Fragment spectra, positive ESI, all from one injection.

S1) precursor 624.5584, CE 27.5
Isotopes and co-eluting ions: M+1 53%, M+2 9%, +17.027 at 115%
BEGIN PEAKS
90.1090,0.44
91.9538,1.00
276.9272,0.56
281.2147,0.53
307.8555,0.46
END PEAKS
Likely inorganic or metal-containing ion. Elutes at 815 s.

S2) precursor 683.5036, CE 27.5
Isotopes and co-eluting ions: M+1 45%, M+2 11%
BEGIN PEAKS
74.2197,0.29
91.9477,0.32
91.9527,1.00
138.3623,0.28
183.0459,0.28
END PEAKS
Ion formula probably C41H72KO5+. This ion alone may not settle the call. Some main peaks are unassigned, so the spectrum may be mixed. Elutes at 807 s.

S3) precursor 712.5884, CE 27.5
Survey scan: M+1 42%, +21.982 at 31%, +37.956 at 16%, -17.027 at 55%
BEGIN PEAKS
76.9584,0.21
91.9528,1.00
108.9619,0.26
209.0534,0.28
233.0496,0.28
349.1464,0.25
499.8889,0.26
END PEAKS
Ion formula probably C45H78NO5+. Some main peaks are unassigned, so the spectrum may be mixed. Elutes at 790 s.

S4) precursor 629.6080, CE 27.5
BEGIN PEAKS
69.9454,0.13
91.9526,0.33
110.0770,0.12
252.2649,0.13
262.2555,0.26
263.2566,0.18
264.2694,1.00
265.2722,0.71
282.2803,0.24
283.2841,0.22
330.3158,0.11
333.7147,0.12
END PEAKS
The ion is C42H78NO2+. The selected precursor is its M+1 isotope peak. The spectrum may be mixed. Elutes at 812 s.

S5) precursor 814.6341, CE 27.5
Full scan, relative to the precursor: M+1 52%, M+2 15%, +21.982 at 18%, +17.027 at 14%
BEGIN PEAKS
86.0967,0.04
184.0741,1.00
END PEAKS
Likely formula C46H88NO8P ([M+H]+, ion C46H89NO8P+). Class: Glycerophospholipids. Elutes at 809 s.
Assigned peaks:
184.0741 = C5H15NO4P+

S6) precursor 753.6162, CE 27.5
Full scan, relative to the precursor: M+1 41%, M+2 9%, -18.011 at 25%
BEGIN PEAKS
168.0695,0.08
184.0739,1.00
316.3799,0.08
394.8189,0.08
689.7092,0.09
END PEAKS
Formula candidates: C45H86O6P+ (score 0.16, explains 60%). Elutes at 807 s.

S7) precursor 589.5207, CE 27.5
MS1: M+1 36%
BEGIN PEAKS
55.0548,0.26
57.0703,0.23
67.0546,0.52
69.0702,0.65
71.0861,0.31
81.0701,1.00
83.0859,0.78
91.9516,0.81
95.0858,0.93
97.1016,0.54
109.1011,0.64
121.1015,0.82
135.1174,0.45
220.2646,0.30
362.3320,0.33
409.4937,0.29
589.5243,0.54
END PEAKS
Likely formula C38H70O5 ([M+H-H2O]+, ion C38H69O4+). Class: Glycerolipids. Elutes at 815 s.
Assigned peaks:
55.0548 = C4H7+
57.0703 = C4H9+
67.0546 = C5H7+
69.0702 = C5H9+
71.0861 = C5H11+
81.0701 = C6H9+
83.0859 = C6H11+
95.0858 = C7H11+
97.1016 = C7H13+
109.1011 = C8H13+
121.1015 = C9H13+
135.1174 = C10H15+
589.5243 = precursor

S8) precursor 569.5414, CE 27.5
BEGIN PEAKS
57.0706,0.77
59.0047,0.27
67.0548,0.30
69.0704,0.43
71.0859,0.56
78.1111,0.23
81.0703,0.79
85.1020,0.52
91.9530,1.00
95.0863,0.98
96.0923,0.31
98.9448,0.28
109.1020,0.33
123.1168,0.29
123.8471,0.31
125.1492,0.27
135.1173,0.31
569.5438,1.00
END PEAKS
Small ions: 135.1173 C10H15+, 123.1168 C9H15+, 109.1020 C8H13+, 95.0863 C7H11+, 85.1020 C6H13+, 81.0703 C6H9+, 71.0859 C5H11+, 69.0704 C5H9+, 67.0548 C5H7+, 57.0706 C4H9+. Elutes at 804 s.

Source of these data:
Organism: Mus musculus
Mass spectrometer: Thermo Q Exactive Orbitrap
Material: blood plasma
Treatment: vehicle
Medium: control diet
This injection: diet: ctrl; chromatography: Reversed phase; Thermo Acclaim C30 (150 x 2.1mm,3um); sample source: Plasma
Title: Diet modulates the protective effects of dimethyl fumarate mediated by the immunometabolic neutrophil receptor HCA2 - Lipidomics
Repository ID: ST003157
